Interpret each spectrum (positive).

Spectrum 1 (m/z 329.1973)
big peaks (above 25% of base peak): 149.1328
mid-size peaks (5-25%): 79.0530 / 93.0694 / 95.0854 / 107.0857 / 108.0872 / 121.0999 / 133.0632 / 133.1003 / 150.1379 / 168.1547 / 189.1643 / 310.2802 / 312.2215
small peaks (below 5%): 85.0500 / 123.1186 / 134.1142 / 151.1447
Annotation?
Ion C17H29O6+, likely [M+H]+ of C17H28O6; structure open. This scan alone may not settle the call. Elutes at 5.2 min.
Peak assignments: 93.0694 = C7H9+ | 95.0854 = C7H11+ | 107.0857 = C8H11+ | 149.1328 = C11H17+ | 189.1643 = C14H21+

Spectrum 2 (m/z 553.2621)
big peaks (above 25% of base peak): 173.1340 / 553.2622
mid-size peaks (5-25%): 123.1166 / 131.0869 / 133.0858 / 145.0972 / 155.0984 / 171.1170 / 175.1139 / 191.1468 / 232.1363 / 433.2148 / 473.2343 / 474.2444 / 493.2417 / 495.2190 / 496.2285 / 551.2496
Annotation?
Best ion formula, uncertain: C26H42NaO11+. Elutes at 5.1 min.

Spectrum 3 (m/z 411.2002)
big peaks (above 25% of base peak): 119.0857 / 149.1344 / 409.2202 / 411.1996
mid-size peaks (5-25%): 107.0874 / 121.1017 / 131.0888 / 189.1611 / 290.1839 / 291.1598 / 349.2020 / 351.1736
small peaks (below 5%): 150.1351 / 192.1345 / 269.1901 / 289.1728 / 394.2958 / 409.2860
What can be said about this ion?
Best ion formula, uncertain: C19H32NaO8+. This scan alone may not settle the call. Elutes at 5.2 min.

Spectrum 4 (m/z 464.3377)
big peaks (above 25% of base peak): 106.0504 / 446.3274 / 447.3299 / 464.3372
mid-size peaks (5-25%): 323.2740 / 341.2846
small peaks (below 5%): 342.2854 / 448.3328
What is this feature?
Tentatively serinolithocholic acid, CC(CCC(=O)NC(CO)C(=O)O)C1CCC2C3CCC4CC(O)CCC4(C)C3CCC12C (C27H45NO5, [M+H]+). Class: Steroids and steroid derivatives. Elutes at 5.3 min.
Structure candidates for C27H45NO5 [M+H]+, most likely first: serinolithocholic acid, CC(CCC(=O)NC(CO)C(=O)O)C1CCC2C3CCC4CC(O)CCC4(C)C3CCC12C (0.64) | something else (0.36)
Peak assignments: 106.0504 = C3H8NO3+ | 323.2740 = C24H35+ | 341.2846 = C24H37O+ | 446.3274 = C27H44NO4+ loss of H2O | 464.3372 = C27H46NO5+ (precursor)

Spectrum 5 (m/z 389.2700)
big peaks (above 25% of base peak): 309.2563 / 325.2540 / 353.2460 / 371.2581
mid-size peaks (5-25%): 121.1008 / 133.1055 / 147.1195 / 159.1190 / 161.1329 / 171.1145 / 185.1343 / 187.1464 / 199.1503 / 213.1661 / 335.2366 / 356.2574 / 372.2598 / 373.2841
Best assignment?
The ion is C24H37O4+. This scan alone may not settle the call. Elutes at 5.2 min.
Structure candidates for C24H36O4 [M+H]+, most likely first: 3,12-Diketocholanic acid, CC(CCC(=O)O)C1CCC2C3CCC4CC(=O)CCC4(C)C3CC(=O)C12C (0.22) | 9(11),(5beta)-Cholenic acid-3alpha-ol-12-one, CC(CCC(=O)O)C1CCC2C3CCC4CC(O)CCC4(C)C3=CC(=O)C12C (0.09) | 3beta-Hydroxy-7-oxochol-5-en-24-oic Acid, CC(CCC(=O)O)C1CCC2C3C(=O)C=C4CC(O)CCC4(C)C3CCC12C (0.07) | 3,11-Dioxo-5beta-cholan-24-oic Acid, CC(CCC(=O)O)C1CCC2C3CCC4CC(=O)CCC4(C)C3C(=O)CC12C (0.05) | 3,7-Diketocholanic acid, CC(CCC(=O)O)C1CCC2C3C(=O)CC4CC(=O)CCC4(C)C3CCC12C (0.03) | something else (0.54)
Peak assignments: 121.1008 = C9H13+ | 161.1329 = C12H17+ | 185.1343 = C14H17+ | 199.1503 = C15H19+ | 213.1661 = C16H21+ | 325.2540 = C23H33O+ loss of CH2O2 + H2O | 335.2366 = C24H31O+ loss of 3 H2O | 371.2581 = C24H35O3+ loss of H2O

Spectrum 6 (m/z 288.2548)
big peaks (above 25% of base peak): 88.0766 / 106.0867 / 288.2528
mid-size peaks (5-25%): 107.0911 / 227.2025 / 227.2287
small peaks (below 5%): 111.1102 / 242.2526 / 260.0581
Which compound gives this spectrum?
Tentatively CCCCCCCCCCCCCNC(CO)C(=O)O or a related isomer (C16H33NO3, [M+H]+). This scan alone may not settle the call. Elutes at 5.3 min.
Structure candidates for C16H33NO3 [M+H]+, most likely first: CCCCCCCCCCCCCNC(CO)C(=O)O (0.08) | 2-(dodecylamino)-4-hydroxybutanoic acid, CCCCCCCCCCCCNC(CCO)C(=O)O (0.05) | something else (0.87)
Peak assignments: 88.0766 = C4H10NO+ | 106.0867 = C4H12NO2+ | 227.2025 = C14H27O2+ loss of C2H7NO | 288.2528 = C16H34NO3+ (precursor)

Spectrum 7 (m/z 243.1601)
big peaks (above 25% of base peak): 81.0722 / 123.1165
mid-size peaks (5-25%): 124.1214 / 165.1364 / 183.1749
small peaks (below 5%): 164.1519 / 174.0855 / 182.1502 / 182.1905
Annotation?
Ion C13H23O4+, likely [M+H]+ of C13H22O4; structure open. This scan alone may not settle the call. Elutes at 5.1 min.
Peak assignments: 123.1165 = C9H15+

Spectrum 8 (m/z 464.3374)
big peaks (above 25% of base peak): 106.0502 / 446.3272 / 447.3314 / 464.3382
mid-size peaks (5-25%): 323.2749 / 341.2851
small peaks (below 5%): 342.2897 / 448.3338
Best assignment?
Tentatively serinolithocholic acid, CC(CCC(=O)NC(CO)C(=O)O)C1CCC2C3CCC4CC(O)CCC4(C)C3CCC12C (C27H45NO5, [M+H]+). Class: Steroids and steroid derivatives. Elutes at 5.3 min.
Structure candidates for C27H45NO5 [M+H]+, most likely first: serinolithocholic acid, CC(CCC(=O)NC(CO)C(=O)O)C1CCC2C3CCC4CC(O)CCC4(C)C3CCC12C (0.64) | something else (0.36)
Peak assignments: 106.0502 = C3H8NO3+ | 323.2749 = C24H35+ | 341.2851 = C24H37O+ | 446.3272 = C27H44NO4+ loss of H2O | 464.3382 = C27H46NO5+ (precursor)

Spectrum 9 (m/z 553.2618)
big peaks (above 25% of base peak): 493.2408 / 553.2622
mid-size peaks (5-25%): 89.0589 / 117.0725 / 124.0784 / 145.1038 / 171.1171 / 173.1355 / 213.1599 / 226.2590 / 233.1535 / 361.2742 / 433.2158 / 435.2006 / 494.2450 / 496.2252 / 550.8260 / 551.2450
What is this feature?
Best ion formula, uncertain: C26H42NaO11+. This scan alone may not settle the call. Elutes at 5.2 min.

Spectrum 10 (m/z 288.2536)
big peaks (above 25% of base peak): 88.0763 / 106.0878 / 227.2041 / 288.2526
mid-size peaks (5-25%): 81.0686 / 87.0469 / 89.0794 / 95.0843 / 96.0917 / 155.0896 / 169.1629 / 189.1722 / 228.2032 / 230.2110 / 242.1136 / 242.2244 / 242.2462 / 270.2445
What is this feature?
Neutral losses: H2O to 270.2445. Fragments with one fitting formula: 106.0878 C4H12NO2+, 88.0763 C4H10NO+. No formula scored well. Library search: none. Elutes at 5.2 min.

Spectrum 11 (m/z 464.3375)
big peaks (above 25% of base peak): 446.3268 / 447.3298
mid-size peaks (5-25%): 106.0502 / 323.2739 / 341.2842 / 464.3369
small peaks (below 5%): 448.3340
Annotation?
Tentatively serinolithocholic acid, CC(CCC(=O)NC(CO)C(=O)O)C1CCC2C3CCC4CC(O)CCC4(C)C3CCC12C (C27H45NO5, [M+H]+). Class: Steroids and steroid derivatives. Elutes at 5.3 min.
Structure candidates for C27H45NO5 [M+H]+, most likely first: serinolithocholic acid, CC(CCC(=O)NC(CO)C(=O)O)C1CCC2C3CCC4CC(O)CCC4(C)C3CCC12C (0.64) | something else (0.36)
Peak assignments: 106.0502 = C3H8NO3+ | 323.2739 = C24H35+ | 341.2842 = C24H37O+ | 446.3268 = C27H44NO4+ loss of H2O | 464.3369 = C27H46NO5+ (precursor)

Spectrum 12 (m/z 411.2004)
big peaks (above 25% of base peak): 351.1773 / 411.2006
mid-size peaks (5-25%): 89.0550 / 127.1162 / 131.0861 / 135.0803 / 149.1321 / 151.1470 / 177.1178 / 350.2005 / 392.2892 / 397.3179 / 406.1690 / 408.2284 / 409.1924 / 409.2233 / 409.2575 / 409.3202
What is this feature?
Best ion formula, uncertain: C19H32NaO8+. This scan alone may not settle the call. Elutes at 5.1 min.

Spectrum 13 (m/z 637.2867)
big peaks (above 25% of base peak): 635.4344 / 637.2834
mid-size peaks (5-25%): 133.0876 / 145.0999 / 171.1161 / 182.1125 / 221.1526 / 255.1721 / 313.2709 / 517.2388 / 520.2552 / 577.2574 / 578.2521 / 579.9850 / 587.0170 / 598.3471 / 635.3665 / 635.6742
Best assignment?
Best ion formula, uncertain: C30H46NaO13+. This scan alone may not settle the call. Much of the strong signal is not assigned to this ion. Elutes at 5.2 min.

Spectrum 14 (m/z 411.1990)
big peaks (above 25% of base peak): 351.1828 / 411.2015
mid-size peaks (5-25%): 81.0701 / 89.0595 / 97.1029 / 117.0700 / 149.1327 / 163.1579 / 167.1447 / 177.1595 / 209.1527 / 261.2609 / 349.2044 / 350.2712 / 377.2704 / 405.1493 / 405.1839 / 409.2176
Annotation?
Best ion formula, uncertain: C19H32NaO8+. Elutes at 5.2 min.

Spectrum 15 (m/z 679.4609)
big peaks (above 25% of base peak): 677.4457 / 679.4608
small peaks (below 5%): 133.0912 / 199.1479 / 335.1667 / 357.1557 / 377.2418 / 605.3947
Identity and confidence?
Best ion formula, uncertain: C33H68NaO12+. This ion alone may not settle the call. Elutes at 5.3 min.

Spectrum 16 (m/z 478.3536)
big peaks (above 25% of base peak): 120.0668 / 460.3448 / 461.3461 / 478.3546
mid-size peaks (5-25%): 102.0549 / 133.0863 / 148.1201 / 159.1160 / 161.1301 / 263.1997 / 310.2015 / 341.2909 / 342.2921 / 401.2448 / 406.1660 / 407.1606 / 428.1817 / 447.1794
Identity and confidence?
Ion C28H48NO5+, likely [M+H]+ of C28H47NO5; structure open. Class: Steroids and steroid derivatives. Elutes at 5.2 min.
Structure candidates for C28H47NO5 [M+H]+, most likely first: threoninolithocholic acid, CC(O)C(NC(=O)CCC(C)C1CCC2C3CCC4CC(O)CCC4(C)C3CCC12C)C(=O)O (0.38) | something else (0.62)
Peak assignments: 102.0549 = C4H8NO2+ | 120.0668 = C4H10NO3+ | 310.2015 = C17H28NO4+ | 460.3448 = C28H46NO4+ loss of H2O | 478.3546 = C28H48NO5+ (precursor)

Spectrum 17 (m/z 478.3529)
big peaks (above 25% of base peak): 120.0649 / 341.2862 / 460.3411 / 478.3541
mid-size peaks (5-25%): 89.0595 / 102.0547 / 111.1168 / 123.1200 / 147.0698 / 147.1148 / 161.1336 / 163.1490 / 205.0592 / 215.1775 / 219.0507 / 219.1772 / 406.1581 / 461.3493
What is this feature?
The ion is C28H48NO5+. This scan alone may not settle the call. Elutes at 5.2 min.

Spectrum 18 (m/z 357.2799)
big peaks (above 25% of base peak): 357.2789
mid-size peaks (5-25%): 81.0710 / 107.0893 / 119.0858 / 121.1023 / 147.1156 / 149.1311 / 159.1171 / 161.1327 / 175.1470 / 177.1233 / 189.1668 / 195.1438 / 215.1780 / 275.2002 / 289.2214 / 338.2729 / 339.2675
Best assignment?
The ion is C24H37O2+. Elutes at 5.3 min.

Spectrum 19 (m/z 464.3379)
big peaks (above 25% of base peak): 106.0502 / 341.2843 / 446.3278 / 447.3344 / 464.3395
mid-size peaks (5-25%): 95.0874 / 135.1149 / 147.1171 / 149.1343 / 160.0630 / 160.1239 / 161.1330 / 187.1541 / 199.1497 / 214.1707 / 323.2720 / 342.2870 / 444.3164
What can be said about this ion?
Tentatively serinolithocholic acid, CC(CCC(=O)NC(CO)C(=O)O)C1CCC2C3CCC4CC(O)CCC4(C)C3CCC12C (C27H45NO5, [M+H]+). Class: Steroids and steroid derivatives. Elutes at 5.1 min.
Structure candidates for C27H45NO5 [M+H]+, most likely first: serinolithocholic acid, CC(CCC(=O)NC(CO)C(=O)O)C1CCC2C3CCC4CC(O)CCC4(C)C3CCC12C (0.62) | something else (0.38)
Peak assignments: 106.0502 = C3H8NO3+ | 147.1171 = C11H15+ | 149.1343 = C11H17+ | 161.1330 = C12H17+ | 199.1497 = C15H19+ | 341.2843 = C24H37O+ | 446.3278 = C27H44NO4+ loss of H2O | 447.3344 = C27H45NO4+• | 464.3395 = C27H46NO5+ (precursor)

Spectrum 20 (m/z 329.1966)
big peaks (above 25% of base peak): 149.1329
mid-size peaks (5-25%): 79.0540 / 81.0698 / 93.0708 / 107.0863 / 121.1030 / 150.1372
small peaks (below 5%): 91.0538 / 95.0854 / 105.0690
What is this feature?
Ion C17H29O6+, likely [M+H]+ of C17H28O6; structure open. Class: Carboxylic acids and derivatives. Elutes at 5.3 min.
Peak assignments: 79.0540 = C6H7+ | 81.0698 = C6H9+ | 91.0538 = C7H7+ | 93.0708 = C7H9+ | 95.0854 = C7H11+ | 107.0863 = C8H11+ | 149.1329 = C11H17+

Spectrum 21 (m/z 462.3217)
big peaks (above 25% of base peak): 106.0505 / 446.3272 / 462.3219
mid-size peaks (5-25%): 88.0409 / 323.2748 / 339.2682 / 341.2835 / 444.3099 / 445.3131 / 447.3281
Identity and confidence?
The ion is C27H44NO5+. Elutes at 5.3 min.

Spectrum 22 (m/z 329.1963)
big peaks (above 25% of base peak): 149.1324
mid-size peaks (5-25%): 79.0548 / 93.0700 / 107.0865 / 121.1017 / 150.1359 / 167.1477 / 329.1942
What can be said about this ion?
Ion C17H29O6+, likely [M+H]+ of C17H28O6; structure open. Class: Carboxylic acids and derivatives. Elutes at 5.3 min.
Peak assignments: 79.0548 = C6H7+ | 93.0700 = C7H9+ | 107.0865 = C8H11+ | 121.1017 = C9H13+ | 149.1324 = C11H17+ | 329.1942 = C17H29O6+ (precursor)

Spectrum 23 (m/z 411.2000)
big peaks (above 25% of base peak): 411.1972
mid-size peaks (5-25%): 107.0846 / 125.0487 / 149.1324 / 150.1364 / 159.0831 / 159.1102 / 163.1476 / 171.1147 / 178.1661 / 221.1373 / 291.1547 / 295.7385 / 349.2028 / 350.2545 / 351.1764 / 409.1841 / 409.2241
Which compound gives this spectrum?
No formula scored well. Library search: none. Elutes at 5.2 min.

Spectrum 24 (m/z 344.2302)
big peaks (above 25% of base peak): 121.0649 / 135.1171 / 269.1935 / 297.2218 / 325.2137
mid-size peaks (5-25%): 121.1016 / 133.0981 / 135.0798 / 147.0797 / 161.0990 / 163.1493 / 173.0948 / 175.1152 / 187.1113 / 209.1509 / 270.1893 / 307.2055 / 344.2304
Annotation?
Fragments with one fitting formula: 163.1493 C12H19+, 135.1171 C10H15+, 121.1016 C9H13+. No formula scored well. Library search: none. Elutes at 5.1 min.

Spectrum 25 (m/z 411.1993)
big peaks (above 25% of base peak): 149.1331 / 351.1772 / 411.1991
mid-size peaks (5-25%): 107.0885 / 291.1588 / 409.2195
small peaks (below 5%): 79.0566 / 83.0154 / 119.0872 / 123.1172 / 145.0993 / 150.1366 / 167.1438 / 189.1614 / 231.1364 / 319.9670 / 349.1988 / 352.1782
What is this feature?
Best ion formula, uncertain: C19H32NaO8+. This scan alone may not settle the call. Elutes at 5.3 min.

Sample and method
Organism: Homo sapiens
Instrument: maXis
Preparation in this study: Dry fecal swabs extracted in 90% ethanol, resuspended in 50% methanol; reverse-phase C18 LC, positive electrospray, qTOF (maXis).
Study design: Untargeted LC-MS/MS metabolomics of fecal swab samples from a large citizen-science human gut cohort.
Material: feces
Clinical group: unhealthy (not otherwise specified)
Extract: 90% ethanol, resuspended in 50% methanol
Project: AmericanGut3K dataset
Tags: Fecal
